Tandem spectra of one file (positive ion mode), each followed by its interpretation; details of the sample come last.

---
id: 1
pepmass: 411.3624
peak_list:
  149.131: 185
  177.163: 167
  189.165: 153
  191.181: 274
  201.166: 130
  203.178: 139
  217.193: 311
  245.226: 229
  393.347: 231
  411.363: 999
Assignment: Ion formula probably C29H47O+. (p = 0.80). Retention 325 s.
Annotated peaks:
- 411.363 = precursor
- 393.347 = C29H45+ loss of H2O
- 245.226 = C18H29+ loss of C11H18O
- 217.193 = C16H25+ loss of C13H22O
- 203.178 = C15H23+
- 177.163 = C13H21+
- 149.131 = C11H17+

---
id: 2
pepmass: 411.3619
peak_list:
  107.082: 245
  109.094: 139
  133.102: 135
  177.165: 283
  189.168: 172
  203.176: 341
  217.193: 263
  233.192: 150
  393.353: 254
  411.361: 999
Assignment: Ion formula probably C29H47O+. Retention 326 s.

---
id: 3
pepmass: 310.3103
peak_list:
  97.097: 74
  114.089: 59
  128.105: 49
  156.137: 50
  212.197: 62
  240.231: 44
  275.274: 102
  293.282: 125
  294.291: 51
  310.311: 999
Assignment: Tentatively the lipid FA 20:1 amide (C20H39NO, [M+H]+). Retention 334 s.

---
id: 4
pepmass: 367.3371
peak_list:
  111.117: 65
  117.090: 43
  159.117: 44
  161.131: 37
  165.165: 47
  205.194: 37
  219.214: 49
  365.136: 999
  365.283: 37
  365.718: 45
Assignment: Ion formula probably C27H43+. This scan alone may not settle the call. Some main peaks are unassigned, so the spectrum may be mixed. Retention 342 s.

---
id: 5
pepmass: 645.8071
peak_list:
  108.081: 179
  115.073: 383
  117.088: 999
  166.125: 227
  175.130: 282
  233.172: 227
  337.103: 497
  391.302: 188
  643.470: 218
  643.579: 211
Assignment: Low-mass fragments fit 108.081 C7H10N+. Formula: undetermined. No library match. Retention 343 s.

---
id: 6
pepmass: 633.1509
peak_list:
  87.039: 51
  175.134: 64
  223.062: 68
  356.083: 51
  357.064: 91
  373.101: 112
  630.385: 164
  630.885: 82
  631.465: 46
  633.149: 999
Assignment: Formula: undetermined. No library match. Retention 344 s.

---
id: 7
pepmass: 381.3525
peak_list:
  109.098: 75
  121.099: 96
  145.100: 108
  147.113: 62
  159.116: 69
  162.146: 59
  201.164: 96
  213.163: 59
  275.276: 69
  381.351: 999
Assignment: Ion formula probably C28H45+. This scan alone may not settle the call. Retention 348 s.

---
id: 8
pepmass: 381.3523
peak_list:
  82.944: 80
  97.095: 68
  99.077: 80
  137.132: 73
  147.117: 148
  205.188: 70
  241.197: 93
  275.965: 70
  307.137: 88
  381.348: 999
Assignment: Ion formula probably C28H45+. This scan alone may not settle the call. Retention 351 s.

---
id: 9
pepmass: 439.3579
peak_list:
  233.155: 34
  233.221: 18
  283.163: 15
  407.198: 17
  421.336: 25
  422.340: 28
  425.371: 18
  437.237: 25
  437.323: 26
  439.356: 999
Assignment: Ion formula probably C30H47O2+. This scan alone may not settle the call. Retention 352 s.

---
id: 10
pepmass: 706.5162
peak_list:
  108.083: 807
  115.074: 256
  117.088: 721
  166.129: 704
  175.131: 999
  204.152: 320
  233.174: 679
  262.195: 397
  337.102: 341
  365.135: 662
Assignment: Ion formula probably C41H73NO6P+. This ion alone may not settle the call. Retention 353 s.

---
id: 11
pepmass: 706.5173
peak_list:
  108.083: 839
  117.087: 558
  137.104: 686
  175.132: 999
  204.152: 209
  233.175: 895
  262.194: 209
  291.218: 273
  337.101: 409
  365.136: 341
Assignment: Ion formula probably C41H73NO6P+. This ion alone may not settle the call. Retention 354 s.

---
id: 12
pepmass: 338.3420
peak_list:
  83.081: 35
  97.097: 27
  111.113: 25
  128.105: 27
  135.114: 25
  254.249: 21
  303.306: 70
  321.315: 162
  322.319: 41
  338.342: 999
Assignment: Tentatively the lipid FA 22:1 amide (C22H43NO, [M+H]+). (p = 0.51). Retention 356 s.
Annotated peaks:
- 338.342 = precursor
- 321.315 = C22H41O+ loss of NH3
- 303.306 = C22H39+ loss of H2O + NH3
- 254.249 = C16H32NO+ loss of C6H12

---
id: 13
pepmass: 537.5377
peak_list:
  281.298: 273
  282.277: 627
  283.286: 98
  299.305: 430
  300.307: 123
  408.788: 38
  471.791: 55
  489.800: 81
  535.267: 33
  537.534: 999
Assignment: [M+H]+ of C34H68N2O2; a weak lead is N-[2-(hexadecanoylamino)ethyl]hexadecanamide, CCCCCCCCCCCCCCCC(=O)NCCNC(=O)CCCCCCCCCCCCCCC or something close to it. Class: Fatty Acyls. This scan alone may not settle the call. (p = 0.63). Retention 357 s.
Candidates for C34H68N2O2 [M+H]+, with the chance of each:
- N-[2-(hexadecanoylamino)ethyl]hexadecanamide, CCCCCCCCCCCCCCCC(=O)NCCNC(=O)CCCCCCCCCCCCCCC, p=0.63
- other, p=0.37
Annotated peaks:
- 537.534 = precursor
- 299.305 = C18H39N2O+
- 282.277 = C18H36NO+

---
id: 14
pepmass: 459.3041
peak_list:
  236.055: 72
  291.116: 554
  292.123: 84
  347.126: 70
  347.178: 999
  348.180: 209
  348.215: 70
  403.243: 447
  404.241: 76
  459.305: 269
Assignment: Ion formula probably C30H39N2O2+. This scan alone may not settle the call. Retention 358 s.

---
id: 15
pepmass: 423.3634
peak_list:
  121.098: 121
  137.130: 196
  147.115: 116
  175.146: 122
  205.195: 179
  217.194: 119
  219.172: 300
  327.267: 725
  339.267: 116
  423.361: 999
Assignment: Likely formula C30H46O ([M+H]+, ion C30H47O+). (p = 0.82). Retention 358 s.
Annotated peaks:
- 423.361 = precursor
- 339.267 = C24H35O+ loss of C6H12
- 327.267 = C23H35O+ loss of C7H12
- 219.172 = C15H23O+
- 217.194 = C16H25+
- 205.195 = C15H25+
- 175.146 = C13H19+
- 147.115 = C11H15+

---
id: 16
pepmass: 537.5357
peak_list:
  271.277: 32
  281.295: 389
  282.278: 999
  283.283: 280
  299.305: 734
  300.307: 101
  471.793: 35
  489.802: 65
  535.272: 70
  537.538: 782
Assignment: [M+H]+ of C34H68N2O2; a weak lead is N-[2-(hexadecanoylamino)ethyl]hexadecanamide, CCCCCCCCCCCCCCCC(=O)NCCNC(=O)CCCCCCCCCCCCCCC or something close to it. Class: Fatty Acyls. (p = 0.62). Retention 358 s.
Candidates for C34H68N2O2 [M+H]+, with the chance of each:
- N-[2-(hexadecanoylamino)ethyl]hexadecanamide, CCCCCCCCCCCCCCCC(=O)NCCNC(=O)CCCCCCCCCCCCCCC, p=0.62
- other, p=0.38
Annotated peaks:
- 537.538 = precursor
- 299.305 = C18H39N2O+
- 282.278 = C18H36NO+
- 281.295 = C18H37N2+

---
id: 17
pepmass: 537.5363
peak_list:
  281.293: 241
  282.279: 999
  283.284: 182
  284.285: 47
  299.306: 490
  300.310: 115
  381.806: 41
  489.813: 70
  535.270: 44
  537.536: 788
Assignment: [M+H]+ of C34H68N2O2; a weak lead is N-[2-(hexadecanoylamino)ethyl]hexadecanamide, CCCCCCCCCCCCCCCC(=O)NCCNC(=O)CCCCCCCCCCCCCCC or something close to it. Class: Fatty Acyls. (p = 0.62). Retention 359 s.
Candidates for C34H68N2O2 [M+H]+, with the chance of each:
- N-[2-(hexadecanoylamino)ethyl]hexadecanamide, CCCCCCCCCCCCCCCC(=O)NCCNC(=O)CCCCCCCCCCCCCCC, p=0.62
- other, p=0.38
Annotated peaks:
- 537.536 = precursor
- 299.306 = C18H39N2O+
- 282.279 = C18H36NO+
- 281.293 = C18H37N2+

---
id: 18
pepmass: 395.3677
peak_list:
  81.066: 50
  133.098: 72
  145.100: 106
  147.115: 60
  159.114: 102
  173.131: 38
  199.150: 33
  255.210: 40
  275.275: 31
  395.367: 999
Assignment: Ion formula probably C29H47+. (p = 0.80). Retention 361 s.
Candidates, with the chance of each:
- Ikshusterol, CCC(CCC(C)C1CCC2C3C(O)C=C4CC(O)CCC4(C)C3CCC12C)C(C)C as [M+H-2H2O]+, p=0.19
- CCC(CCC(C)C1CCC2C3C=CC4=CC=CCC4(C)C3CCC12C)C(C)C as [M+H]+, p=0.10
- CCC(C=CC(C)C1CCC2C3CC=C4CC=CCC4(C)C3CCC12C)C(C)C as [M+H]+, p=0.07
- other, p=0.64
Annotated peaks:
- 395.367 = precursor
- 275.275 = C20H35+ loss of C9H12
- 255.210 = C19H27+ loss of C10H20
- 173.131 = C13H17+
- 147.115 = C11H15+
- 145.100 = C11H13+

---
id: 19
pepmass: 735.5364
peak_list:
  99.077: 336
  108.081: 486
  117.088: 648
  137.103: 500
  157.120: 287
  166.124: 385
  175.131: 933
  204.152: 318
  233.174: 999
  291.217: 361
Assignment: Low-mass fragments fit 108.081 C7H10N+. Formula: undetermined. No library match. Retention 364 s.

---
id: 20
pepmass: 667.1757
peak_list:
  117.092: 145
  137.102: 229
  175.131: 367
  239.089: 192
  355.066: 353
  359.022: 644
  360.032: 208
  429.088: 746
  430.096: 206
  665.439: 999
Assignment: Likely siloxane background ion. This scan alone may not settle the call. (p = 0.93). Retention 364 s.

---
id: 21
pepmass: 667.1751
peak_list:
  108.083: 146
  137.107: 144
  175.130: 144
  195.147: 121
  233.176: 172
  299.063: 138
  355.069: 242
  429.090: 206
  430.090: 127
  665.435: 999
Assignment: Likely siloxane background ion. This scan alone may not settle the call. (p = 0.93). Retention 365 s.

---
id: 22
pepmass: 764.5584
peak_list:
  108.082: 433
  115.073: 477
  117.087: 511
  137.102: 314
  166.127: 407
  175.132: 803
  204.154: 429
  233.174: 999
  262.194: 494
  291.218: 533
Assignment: Tentatively the lipid HexCer 36:2;O3 (C42H79NO9, [M+Na]+). This ion alone may not settle the call. (p = 0.57). Retention 370 s.
Annotated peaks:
- 233.174 = C12H25O4+
- 175.132 = C9H19O3+
- 108.082 = C7H10N+

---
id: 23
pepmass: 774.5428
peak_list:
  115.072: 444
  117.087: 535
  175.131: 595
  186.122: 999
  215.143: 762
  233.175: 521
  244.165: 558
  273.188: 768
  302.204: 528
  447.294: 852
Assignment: Ion formula probably C45H77NO7P+. This ion alone may not settle the call. Retention 371 s.

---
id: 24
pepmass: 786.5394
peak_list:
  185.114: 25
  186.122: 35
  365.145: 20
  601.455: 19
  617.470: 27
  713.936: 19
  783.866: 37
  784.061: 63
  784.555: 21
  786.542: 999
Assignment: Ion formula probably C46H77NO7P+. This ion alone may not settle the call. Retention 371 s.

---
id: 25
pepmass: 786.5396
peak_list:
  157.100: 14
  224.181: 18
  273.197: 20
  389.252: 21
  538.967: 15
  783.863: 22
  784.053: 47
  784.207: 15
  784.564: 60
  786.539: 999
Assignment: Ion formula probably C46H77NO7P+. This ion alone may not settle the call. Retention 373 s.

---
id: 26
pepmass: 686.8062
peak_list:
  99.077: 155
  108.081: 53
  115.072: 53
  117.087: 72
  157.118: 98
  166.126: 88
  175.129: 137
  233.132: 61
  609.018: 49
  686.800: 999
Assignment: Low-mass fragments fit 108.081 C7H10N+. Formula: undetermined. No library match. Retention 376 s.

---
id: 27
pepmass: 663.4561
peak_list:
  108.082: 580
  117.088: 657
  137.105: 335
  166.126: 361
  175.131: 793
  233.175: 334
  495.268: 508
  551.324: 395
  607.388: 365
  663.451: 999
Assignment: Composition C42H64O4P+; not identified further. This scan alone may not settle the call. Some main peaks are unassigned, so the spectrum may be mixed. Retention 378 s.

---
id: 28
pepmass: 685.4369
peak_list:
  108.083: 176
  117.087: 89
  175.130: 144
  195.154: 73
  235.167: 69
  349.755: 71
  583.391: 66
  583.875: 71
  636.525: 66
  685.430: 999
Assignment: Composition C42H63NaO4P+; not identified further. This ion alone may not settle the call. Retention 378 s.

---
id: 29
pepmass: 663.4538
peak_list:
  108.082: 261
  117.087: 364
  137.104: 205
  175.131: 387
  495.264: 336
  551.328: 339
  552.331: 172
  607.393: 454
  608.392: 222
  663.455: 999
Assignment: Composition C42H64O4P+; not identified further. This scan alone may not settle the call. Retention 379 s.

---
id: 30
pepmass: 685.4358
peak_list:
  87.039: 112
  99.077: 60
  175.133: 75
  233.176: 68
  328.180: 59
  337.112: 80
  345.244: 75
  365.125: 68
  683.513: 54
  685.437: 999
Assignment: Composition C42H63NaO4P+; not identified further. This ion alone may not settle the call. Retention 379 s.

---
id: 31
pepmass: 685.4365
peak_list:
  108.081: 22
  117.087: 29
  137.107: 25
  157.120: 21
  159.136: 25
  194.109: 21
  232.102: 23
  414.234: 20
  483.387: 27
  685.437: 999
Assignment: Composition C42H63NaO4P+; not identified further. This ion alone may not settle the call. Retention 380 s.

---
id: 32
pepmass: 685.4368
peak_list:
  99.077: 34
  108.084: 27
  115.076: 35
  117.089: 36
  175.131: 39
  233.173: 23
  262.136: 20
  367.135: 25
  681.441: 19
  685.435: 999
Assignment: Composition C42H63NaO4P+; not identified further. This ion alone may not settle the call. Retention 381 s.

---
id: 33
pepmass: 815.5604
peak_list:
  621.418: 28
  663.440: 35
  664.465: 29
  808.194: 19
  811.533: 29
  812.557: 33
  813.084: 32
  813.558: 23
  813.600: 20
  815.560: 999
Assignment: Ion formula probably C46H81NaO8P+. This ion alone may not settle the call. Retention 381 s.

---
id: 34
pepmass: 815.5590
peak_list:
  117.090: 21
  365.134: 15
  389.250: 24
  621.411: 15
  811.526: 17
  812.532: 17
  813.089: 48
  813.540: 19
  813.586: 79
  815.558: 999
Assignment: Ion formula probably C46H81NaO8P+. This ion alone may not settle the call. Retention 382 s.

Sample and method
Source: Homo sapiens
Acquired on: maXis
Study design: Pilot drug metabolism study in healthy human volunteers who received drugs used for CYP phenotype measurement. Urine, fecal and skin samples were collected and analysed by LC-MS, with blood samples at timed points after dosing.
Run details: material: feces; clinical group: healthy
Title: DrugMetabolism
Repository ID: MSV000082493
